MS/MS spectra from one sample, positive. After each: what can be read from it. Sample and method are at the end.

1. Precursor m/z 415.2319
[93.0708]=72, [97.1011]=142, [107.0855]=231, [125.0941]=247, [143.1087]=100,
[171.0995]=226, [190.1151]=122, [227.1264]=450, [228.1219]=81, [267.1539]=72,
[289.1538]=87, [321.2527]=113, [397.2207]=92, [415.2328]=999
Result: Ion formula probably C21H35O8+. Possibly formed in the source. RT 4.5 min.

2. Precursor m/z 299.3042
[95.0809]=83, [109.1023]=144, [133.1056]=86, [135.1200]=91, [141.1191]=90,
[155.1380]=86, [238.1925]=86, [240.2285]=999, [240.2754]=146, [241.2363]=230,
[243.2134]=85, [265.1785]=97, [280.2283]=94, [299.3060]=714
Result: Ion formula probably C18H39N2O+. A better scan would help confirm this. Some main peaks are unassigned, so the spectrum may be mixed. RT 5.1 min.

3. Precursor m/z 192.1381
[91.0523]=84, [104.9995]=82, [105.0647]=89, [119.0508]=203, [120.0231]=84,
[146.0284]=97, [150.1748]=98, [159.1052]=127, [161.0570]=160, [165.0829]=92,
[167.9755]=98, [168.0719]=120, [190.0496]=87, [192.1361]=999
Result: Ion formula probably C12H18NO+. RT 4.4 min.

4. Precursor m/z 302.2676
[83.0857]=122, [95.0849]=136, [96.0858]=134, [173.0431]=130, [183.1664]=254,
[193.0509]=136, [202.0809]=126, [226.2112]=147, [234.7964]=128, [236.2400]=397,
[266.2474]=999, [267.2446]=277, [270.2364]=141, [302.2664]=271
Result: Ion formula probably C17H36NO3+. Some main peaks are unassigned, so the spectrum may be mixed. RT 5.0 min.

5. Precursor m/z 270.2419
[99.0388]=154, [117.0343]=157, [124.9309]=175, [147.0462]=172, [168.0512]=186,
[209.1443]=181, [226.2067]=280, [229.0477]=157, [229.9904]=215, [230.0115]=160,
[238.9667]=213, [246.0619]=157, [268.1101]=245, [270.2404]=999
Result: Ion formula probably C16H32NO2+. Some main peaks are unassigned, so the spectrum may be mixed. RT 4.6 min.

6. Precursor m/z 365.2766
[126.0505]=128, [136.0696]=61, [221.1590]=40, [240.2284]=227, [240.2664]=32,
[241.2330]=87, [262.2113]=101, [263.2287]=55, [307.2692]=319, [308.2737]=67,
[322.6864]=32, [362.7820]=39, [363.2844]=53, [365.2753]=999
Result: [M+Na]+ of C19H38N2O3; a weak lead is Lauramidopropyl betaine, CCCCCCCCCCCC(=O)NCCC[N+](C)(C)CC(=O)[O-] or something close to it. RT 4.9 min.

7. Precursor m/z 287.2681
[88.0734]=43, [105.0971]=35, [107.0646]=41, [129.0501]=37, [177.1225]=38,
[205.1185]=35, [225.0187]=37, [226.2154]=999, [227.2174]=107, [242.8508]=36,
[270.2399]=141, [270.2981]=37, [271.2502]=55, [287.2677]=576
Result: Ion C16H35N2O2+, likely [M+H]+ of C16H34N2O2; structure open. A better scan would help confirm this. Estimated probability 0.72. RT 4.9 min.
Chance of each structure for C16H34N2O2 [M+H]+: N-[2-(2-hydroxyethylamino)ethyl]dodecanamide, CCCCCCCCCCCC(=O)NCCNCCO, p=0.11 | N-[2-(2-aminoethoxy)ethyl]dodecanamide, CCCCCCCCCCCC(=O)NCCOCCN, p=0.05 | CCCCN(CCO)C(=O)CCC(CCN)C(C)(C)C, p=0.04 | other, p=0.80
Peak formulas, by exact mass: 287.2677 C16H35N2O2+ precursor | 226.2154 C14H28NO+ (loss of C2H7NO)

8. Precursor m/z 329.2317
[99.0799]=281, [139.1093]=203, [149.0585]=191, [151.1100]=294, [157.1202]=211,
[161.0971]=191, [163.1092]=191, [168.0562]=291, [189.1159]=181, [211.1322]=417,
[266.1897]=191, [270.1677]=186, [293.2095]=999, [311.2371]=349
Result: Ion formula probably C18H33O5+. Some main peaks are unassigned, so the spectrum may be mixed. RT 4.6 min.

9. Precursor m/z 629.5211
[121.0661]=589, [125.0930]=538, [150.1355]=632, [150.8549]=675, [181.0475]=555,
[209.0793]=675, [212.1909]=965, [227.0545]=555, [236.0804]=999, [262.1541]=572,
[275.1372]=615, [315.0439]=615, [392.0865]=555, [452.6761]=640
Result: Ion formula probably C34H69N4O6+. A better scan would help confirm this. RT 4.2 min.

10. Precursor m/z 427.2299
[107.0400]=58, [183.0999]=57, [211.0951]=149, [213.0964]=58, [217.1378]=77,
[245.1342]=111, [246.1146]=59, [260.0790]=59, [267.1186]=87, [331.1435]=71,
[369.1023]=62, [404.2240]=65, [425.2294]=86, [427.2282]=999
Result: The ion is C20H36NaO8+. This ion alone may not settle the call. RT 4.3 min.

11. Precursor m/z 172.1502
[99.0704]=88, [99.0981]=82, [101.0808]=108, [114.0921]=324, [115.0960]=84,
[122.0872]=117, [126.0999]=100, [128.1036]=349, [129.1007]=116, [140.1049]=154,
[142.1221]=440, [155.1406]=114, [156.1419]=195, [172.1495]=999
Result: Unassigned. RT 4.8 min.

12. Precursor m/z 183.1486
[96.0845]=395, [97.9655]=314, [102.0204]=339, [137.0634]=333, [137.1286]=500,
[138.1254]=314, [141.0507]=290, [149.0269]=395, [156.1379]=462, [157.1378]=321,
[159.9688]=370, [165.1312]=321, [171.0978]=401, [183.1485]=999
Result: Ion formula probably C10H19N2O+. A better scan would help confirm this. Some main peaks are unassigned, so the spectrum may be mixed. RT 4.5 min.

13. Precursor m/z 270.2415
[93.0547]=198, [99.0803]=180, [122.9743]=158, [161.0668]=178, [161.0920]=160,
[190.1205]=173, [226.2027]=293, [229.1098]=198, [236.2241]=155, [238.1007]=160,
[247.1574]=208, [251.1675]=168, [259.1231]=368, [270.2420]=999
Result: Ion formula probably C16H32NO2+. Some main peaks are unassigned, so the spectrum may be mixed. RT 4.5 min.

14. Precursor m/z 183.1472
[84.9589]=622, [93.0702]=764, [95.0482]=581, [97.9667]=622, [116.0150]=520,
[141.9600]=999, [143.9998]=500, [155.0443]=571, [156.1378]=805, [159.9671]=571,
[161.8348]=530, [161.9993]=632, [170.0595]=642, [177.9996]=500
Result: Unknown. RT 4.6 min.

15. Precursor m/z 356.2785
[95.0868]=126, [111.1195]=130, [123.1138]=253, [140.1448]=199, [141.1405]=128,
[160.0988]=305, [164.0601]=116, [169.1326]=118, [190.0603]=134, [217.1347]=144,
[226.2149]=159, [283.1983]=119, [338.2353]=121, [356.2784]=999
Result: Ion formula probably C20H38NO4+. Some main peaks are unassigned, so the spectrum may be mixed. RT 4.7 min.

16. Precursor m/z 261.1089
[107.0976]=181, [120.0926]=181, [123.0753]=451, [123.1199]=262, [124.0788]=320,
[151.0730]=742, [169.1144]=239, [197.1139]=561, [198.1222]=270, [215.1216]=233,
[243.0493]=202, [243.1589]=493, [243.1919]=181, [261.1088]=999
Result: Ion formula probably C13H18NaO4+. Some main peaks are unassigned, so the spectrum may be mixed. RT 4.2 min.

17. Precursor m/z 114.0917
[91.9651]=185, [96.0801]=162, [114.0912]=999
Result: The ion is C6H12NO+. A better scan would help confirm this. RT 4.4 min.

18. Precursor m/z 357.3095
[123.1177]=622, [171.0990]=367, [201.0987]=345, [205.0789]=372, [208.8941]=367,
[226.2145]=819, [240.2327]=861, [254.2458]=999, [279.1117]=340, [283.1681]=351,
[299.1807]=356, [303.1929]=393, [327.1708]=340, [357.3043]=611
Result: Formula candidates: C20H41N2O3+ 0.13. RT 5.0 min.

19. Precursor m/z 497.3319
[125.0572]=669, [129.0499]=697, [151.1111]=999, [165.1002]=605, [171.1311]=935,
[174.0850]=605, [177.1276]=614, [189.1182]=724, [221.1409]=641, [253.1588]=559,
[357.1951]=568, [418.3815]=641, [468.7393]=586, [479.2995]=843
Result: Ion formula probably C24H49O10+. A better scan would help confirm this. Some main peaks are unassigned, so the spectrum may be mixed. RT 5.2 min.

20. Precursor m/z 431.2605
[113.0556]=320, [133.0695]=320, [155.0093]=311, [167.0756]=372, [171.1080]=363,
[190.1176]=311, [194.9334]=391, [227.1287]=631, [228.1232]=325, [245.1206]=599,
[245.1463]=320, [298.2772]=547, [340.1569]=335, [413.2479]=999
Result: Mass differences fit H2O to 413.2479. RT 4.9 min.

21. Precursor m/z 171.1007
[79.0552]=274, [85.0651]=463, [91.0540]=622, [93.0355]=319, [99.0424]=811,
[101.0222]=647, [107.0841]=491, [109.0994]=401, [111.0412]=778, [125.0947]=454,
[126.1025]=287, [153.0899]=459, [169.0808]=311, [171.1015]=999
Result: Ion C9H15O3+, likely [M+H]+ of C9H14O3; structure open. RT 4.2 min.

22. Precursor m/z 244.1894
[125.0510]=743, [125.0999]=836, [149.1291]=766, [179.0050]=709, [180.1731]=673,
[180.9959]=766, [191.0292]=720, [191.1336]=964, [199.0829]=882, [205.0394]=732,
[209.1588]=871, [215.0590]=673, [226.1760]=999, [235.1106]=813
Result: Ion formula probably C13H26NO3+. Some main peaks are unassigned, so the spectrum may be mixed. RT 4.3 min.

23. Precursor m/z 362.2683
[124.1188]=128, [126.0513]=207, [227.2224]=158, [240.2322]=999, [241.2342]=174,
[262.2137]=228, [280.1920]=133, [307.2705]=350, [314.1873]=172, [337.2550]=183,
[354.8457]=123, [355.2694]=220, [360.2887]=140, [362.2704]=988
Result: The ion is C22H36NO3+. Some main peaks are unassigned, so the spectrum may be mixed. RT 4.8 min.

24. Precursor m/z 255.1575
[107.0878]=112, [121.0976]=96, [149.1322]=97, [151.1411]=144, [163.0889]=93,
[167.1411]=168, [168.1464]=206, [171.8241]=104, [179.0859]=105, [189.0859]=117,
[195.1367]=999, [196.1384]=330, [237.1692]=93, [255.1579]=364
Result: Ion formula probably C14H23O4+. A better scan would help confirm this. RT 4.6 min.

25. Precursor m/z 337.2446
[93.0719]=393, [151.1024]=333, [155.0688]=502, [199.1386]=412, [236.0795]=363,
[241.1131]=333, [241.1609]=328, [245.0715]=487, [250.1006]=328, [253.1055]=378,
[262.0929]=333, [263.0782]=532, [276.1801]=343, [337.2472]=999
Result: Ion formula probably C17H34N2NaO3+. This ion alone may not settle the call. Some main peaks are unassigned, so the spectrum may be mixed. RT 4.2 min.

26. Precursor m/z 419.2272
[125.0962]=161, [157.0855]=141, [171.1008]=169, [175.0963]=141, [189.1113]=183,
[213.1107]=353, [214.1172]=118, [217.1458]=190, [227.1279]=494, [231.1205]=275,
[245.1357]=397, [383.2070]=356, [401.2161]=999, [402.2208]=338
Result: Ion formula probably C20H35O9+. RT 4.3 min.
Peak formulas, by exact mass: 401.2161 C20H33O8+ (loss of H2O) | 383.2070 C20H31O7+ (loss of 2 H2O) | 231.1205 C11H19O5+ (loss of C9H16O4) | 227.1279 C12H19O4+ (loss of C8H16O5) | 213.1107 C11H17O4+ | 189.1113 C9H17O4+ | 175.0963 C8H15O4+ | 171.1008 C9H15O3+ | 157.0855 C8H13O3+ | 125.0962 C8H13O+

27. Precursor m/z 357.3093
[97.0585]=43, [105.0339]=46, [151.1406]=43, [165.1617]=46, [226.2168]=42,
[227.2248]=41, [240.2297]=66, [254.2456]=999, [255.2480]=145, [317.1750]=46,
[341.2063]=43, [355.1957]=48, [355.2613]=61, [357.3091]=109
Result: Ion formula probably C20H41N2O3+. A better scan would help confirm this. Estimated probability 0.78. RT 5.0 min.
Peak formulas, by exact mass: 357.3091 C20H41N2O3+ precursor | 254.2456 C16H32NO+ (loss of C4H9NO2) | 240.2297 C15H30NO+ (loss of C5H11NO2) | 226.2168 C14H28NO+ (loss of C6H13NO2) | 105.0339 C7H5O+

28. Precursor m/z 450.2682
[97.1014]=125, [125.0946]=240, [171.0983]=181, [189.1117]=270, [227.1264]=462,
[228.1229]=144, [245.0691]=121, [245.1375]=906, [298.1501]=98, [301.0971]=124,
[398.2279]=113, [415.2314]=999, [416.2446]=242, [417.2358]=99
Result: Ion formula probably C21H40NO9+. RT 4.5 min.
Peak formulas, by exact mass: 415.2314 C21H35O8+ (loss of H2O + NH3) | 398.2279 C21H34O7+• | 298.1501 C11H24NO8+ (loss of C10H16O) | 245.1375 C12H21O5+ | 228.1229 C11H18NO4+ | 227.1264 C12H19O4+ | 189.1117 C9H17O4+ | 125.0946 C8H13O+ | 97.1014 C7H13+

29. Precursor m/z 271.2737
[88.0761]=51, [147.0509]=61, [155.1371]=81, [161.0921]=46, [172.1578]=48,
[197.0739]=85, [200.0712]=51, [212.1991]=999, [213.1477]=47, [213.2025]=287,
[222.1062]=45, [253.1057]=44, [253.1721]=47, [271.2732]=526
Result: Ion formula probably C16H35N2O+. Estimated probability 0.54. RT 4.3 min.
Chance of each structure for C16H34N2O [M+H]+: N-[3-(propylamino)propyl]decanamide, CCCCCCCCCC(=O)NCCCNCCC, p=0.09 | N-[3-[ethyl(methyl)amino]propyl]decanamide, CCCCCCCCCC(=O)NCCCN(C)CC, p=0.04 | other, p=0.87
Peak formulas, by exact mass: 271.2732 C16H35N2O+ precursor | 212.1991 C13H26NO+ (loss of C3H9N) | 88.0761 C4H10NO+ (loss of C12H25N)

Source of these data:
Organism or sample type: Homo sapiens
MS platform: maXis
Study design: Forensic study of skin chemistry from swabs of volunteers' hands (fingers and palm) and of their personal objects such as phones, keys and wallets. Samples come from many healthy volunteers, analysed by LC-MS/MS.
This injection: clinical group: healthy; material: skin swab, index finger; method: C18 reverse phase, ESI positive, maXis Impact HD; extract: ethanol-water (1:1)
Project: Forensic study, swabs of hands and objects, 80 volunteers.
